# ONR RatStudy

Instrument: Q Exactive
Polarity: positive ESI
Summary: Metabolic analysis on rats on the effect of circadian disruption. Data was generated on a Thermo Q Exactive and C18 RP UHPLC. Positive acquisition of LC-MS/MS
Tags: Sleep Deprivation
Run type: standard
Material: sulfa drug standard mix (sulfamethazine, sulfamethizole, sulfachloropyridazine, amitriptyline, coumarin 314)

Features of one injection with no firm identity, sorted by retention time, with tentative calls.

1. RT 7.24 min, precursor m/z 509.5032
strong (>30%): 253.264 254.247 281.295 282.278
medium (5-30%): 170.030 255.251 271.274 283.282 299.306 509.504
Likely N-[2-(tetradecanoylamino)ethyl]hexadecanamide, CCCCCCCCCCCCCCCC(=O)NCCNC(=O)CCCCCCCCCCCCC or a close isomer (C32H64N2O2, [M+H]+). (p = 0.78).
Peak assignments: m/z 253.264 C16H33N2+; m/z 254.247 C16H32NO+; m/z 271.274 C16H35N2O+; m/z 281.295 C18H37N2+; m/z 282.278 C18H36NO+; m/z 299.306 C18H39N2O+; m/z 509.504 precursor
Possible structures for C32H64N2O2 [M+H]+ (probability): N-[2-(tetradecanoylamino)ethyl]hexadecanamide, CCCCCCCCCCCCCCCC(=O)NCCNC(=O)CCCCCCCCCCCCC (0.78); other (0.22)

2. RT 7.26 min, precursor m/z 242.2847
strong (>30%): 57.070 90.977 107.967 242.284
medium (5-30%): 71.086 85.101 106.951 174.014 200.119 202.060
Ion formula C16H36N+; adduct and structure open.

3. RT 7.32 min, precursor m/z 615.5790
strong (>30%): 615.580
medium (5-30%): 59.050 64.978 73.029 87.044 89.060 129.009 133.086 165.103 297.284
Ion formula C38H76N2NaO2+; adduct and structure open. This ion alone may not settle the call.

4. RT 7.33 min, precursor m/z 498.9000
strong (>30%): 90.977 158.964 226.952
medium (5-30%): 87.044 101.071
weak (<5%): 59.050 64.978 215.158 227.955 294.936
Likely salt cluster ion: C7H3O10F6Na6+. (p = 0.96)

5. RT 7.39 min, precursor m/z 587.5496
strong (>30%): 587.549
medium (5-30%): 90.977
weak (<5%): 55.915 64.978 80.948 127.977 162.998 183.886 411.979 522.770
Reads as inorganic or metal-containing ion. A better scan would help confirm this. (p = 0.78)

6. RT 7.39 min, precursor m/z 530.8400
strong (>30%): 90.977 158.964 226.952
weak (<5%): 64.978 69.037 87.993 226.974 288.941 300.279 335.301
Likely salt cluster ion: C5H9O12Cl2Na7K+. (p = 0.85)

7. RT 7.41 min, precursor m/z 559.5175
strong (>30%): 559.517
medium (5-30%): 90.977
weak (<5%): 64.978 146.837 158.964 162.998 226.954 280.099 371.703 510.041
Reads as inorganic or metal-containing ion. (p = 0.80)

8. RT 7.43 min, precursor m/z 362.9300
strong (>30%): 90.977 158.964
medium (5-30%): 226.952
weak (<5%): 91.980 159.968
Likely salt cluster ion: C2H9O10SNa6+. (p = 0.97)

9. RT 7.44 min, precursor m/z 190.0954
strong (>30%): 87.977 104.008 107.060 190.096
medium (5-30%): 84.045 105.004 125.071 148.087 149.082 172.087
Tentative composition C10H12N3O+. The call may need more than this one scan.

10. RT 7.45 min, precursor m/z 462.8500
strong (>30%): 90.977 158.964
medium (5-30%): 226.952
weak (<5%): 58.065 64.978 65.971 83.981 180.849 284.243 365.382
Likely salt cluster ion: C4H8O10Cl2Na6K+. (p = 0.87)

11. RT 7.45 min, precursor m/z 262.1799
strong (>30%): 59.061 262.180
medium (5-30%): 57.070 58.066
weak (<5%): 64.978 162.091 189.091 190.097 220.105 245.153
By mass alone: 59.061 C2H7N2+, 58.066 C3H8N+, 57.070 C4H9+.

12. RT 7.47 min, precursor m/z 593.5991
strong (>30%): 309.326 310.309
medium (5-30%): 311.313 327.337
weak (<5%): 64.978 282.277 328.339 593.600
Likely CCCCCCCCCCCCCCCCCC(=O)NCCNC(=O)CCCCCCCCCCCCCCCCC or a close isomer (C38H76N2O2, [M+H]+). Class: Fatty Acyls. (p = 0.75).
Peak assignments: m/z 309.326 C20H41N2+; m/z 310.309 C20H40NO+; m/z 327.337 C20H43N2O+; m/z 593.600 precursor
Possible structures for C38H76N2O2 [M+H]+ (probability): CCCCCCCCCCCCCCCCCC(=O)NCCNC(=O)CCCCCCCCCCCCCCCCC (0.75); other (0.25)

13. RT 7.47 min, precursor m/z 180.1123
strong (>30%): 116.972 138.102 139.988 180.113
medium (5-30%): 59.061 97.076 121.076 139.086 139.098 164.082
Ion C9H14N3O+, likely [M+H]+ of C9H13N3O; structure open. (p = 0.73).
Peak assignments: m/z 59.061 C2H7N2+; m/z 97.076 C5H9N2+; m/z 121.076 C7H9N2+; m/z 138.102 C7H12N3+; m/z 139.086 C7H11N2O+; m/z 164.082 C8H10N3O+; m/z 180.113 precursor

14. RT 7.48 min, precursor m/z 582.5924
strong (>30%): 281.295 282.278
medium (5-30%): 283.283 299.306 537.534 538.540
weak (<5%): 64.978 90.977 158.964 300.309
Likely N-[2-(hexadecanoylamino)ethyl]octadecanamide, CCCCCCCCCCCCCCCCCC(=O)NCCNC(=O)CCCCCCCCCCCCCCC or a close isomer (C36H72N2O2, [M+NH4]+). (p = 0.72).
Peak assignments: m/z 281.295 C18H37N2+; m/z 282.278 C18H36NO+; m/z 299.306 C18H39N2O+; m/z 537.534 C34H69N2O2+
Possible structures for C36H72N2O2 [M+NH4]+ (probability): N-[2-(hexadecanoylamino)ethyl]octadecanamide, CCCCCCCCCCCCCCCCCC(=O)NCCNC(=O)CCCCCCCCCCCCCCC (0.72); other (0.28)

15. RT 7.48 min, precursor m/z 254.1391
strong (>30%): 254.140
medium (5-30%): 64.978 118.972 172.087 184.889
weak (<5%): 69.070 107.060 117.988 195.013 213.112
By mass alone: 69.070 C5H9+.

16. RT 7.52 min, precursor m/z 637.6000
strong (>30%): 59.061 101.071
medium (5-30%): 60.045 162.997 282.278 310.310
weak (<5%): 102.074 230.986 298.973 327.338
Ranked ion formulas (unconfirmed): C43H77N2O+, score 0.10. By mass alone: 101.071 C4H9N2O+, 60.045 C2H6NO+, 59.061 C2H7N2+.

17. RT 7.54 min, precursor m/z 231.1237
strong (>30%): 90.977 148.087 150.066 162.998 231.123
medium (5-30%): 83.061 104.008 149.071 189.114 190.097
Ion formula C12H15N4O+; adduct and structure open. A better scan would help confirm this. (p = 0.95).
Peak assignments: m/z 83.061 C4H7N2+; m/z 148.087 C8H10N3+; m/z 149.071 C8H9N2O+; m/z 150.066 C7H8N3O+; m/z 189.114 C10H13N4+; m/z 190.097 C10H12N3O+; m/z 231.123 precursor

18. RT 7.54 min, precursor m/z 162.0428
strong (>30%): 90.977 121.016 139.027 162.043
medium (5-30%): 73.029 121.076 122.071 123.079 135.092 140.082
No annotation.

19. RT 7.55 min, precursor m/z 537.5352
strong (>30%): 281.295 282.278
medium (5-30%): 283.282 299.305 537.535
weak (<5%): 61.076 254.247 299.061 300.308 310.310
Tentatively N-[2-(hexadecanoylamino)ethyl]hexadecanamide, CCCCCCCCCCCCCCCC(=O)NCCNC(=O)CCCCCCCCCCCCCCC or a related isomer (C34H68N2O2, [M+H]+). Class: Fatty Acyls. (p = 0.68).
Peak assignments: m/z 281.295 C18H37N2+; m/z 282.278 C18H36NO+; m/z 299.305 C18H39N2O+; m/z 537.535 precursor
Possible structures for C34H68N2O2 [M+H]+ (probability): N-[2-(hexadecanoylamino)ethyl]hexadecanamide, CCCCCCCCCCCCCCCC(=O)NCCNC(=O)CCCCCCCCCCCCCCC (0.68); other (0.32)

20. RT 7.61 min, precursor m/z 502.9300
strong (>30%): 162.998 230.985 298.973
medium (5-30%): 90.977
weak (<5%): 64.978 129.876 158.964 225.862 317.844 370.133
Reads as inorganic or metal-containing ion. (p = 0.80)

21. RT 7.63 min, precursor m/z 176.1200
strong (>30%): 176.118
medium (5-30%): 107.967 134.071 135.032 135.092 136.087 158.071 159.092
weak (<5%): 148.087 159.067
Tentative composition C10H14N3+. (p = 0.88).
Peak assignments: m/z 134.071 C7H8N3+; m/z 135.092 C8H11N2+; m/z 136.087 C7H10N3+; m/z 148.087 C8H10N3+; m/z 159.092 C10H11N2+; m/z 176.118 precursor

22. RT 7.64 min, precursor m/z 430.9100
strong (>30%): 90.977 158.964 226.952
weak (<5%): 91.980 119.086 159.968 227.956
Reads as inorganic or metal-containing ion. (p = 0.80)

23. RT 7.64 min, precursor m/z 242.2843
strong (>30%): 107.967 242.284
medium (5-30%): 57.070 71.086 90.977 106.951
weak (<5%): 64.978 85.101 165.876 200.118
Ion formula C16H36N+; adduct and structure open.

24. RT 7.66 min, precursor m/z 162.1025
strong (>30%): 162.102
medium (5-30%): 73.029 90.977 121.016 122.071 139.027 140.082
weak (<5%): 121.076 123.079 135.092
Ion formula C9H12N3+; adduct and structure open. A better scan would help confirm this.

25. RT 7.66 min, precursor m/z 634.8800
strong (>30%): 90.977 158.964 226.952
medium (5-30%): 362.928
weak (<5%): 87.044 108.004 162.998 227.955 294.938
Reads as inorganic or metal-containing ion. (p = 0.80)

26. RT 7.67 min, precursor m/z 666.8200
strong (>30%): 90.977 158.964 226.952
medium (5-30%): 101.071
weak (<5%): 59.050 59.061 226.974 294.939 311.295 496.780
Reads as inorganic or metal-containing ion. (p = 0.80)

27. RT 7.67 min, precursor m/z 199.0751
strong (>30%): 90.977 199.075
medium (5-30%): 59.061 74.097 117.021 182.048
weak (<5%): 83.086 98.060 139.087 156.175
Tentative composition C11H12NaO2+. This ion alone may not settle the call. Much of the strong signal is not assigned to this ion.

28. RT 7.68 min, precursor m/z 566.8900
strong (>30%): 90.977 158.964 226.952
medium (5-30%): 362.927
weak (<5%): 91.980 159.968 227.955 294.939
Reads as inorganic or metal-containing ion. (p = 0.80)

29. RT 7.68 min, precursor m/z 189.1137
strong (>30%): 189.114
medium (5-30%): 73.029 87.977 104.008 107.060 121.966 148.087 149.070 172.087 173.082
Ion formula C10H13N4+; adduct and structure open. A better scan would help confirm this.

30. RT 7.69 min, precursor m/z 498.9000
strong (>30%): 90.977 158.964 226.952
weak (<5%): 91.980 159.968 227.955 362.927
Likely salt cluster ion: C7H3O10F6Na6+. (p = 0.96)

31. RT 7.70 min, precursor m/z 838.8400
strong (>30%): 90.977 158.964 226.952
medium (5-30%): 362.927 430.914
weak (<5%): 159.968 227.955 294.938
Likely salt cluster ion: C12H8O20F6Na11+. A better scan would help confirm this. (p = 0.88)

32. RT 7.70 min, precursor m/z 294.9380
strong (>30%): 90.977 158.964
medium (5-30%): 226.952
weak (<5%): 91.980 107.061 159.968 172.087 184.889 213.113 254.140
Reads as inorganic or metal-containing ion. (p = 0.80)

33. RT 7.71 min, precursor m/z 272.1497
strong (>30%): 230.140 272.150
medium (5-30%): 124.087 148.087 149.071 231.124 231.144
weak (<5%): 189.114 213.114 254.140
Tentative composition C14H18N5O+. This ion alone may not settle the call. (p = 0.76).
Peak assignments: m/z 124.087 C6H10N3+; m/z 148.087 C8H10N3+; m/z 149.071 C8H9N2O+; m/z 189.114 C10H13N4+; m/z 213.114 C12H13N4+; m/z 230.140 C12H16N5+; m/z 231.124 C12H15N4O+; m/z 254.140 C14H16N5+; m/z 272.150 precursor

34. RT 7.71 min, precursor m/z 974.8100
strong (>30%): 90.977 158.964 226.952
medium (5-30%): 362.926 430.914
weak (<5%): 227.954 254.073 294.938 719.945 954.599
Likely salt cluster ion: C14H10O24F6Na13+. (p = 0.88)
